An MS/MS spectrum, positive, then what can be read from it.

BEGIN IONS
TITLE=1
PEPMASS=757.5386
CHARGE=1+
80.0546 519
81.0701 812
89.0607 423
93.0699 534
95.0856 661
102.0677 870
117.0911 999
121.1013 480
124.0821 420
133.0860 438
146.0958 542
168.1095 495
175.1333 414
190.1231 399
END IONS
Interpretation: Low-mass fragments fit 146.0958 C10H12N+, 133.0860 C6H13O3+, 117.0911 C6H13O2+, 95.0856 C7H11+, 93.0699 C7H9+, 81.0701 C6H9+. RT = 6.1 min

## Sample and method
Organism: Zea mays
MS platform: Q-Exactive
Preparation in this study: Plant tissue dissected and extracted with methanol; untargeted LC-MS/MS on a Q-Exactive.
Material: corn plant tissue
Extract: methanol
Treatment: untreated control
Data set: Corn-Bacillus Interaction V
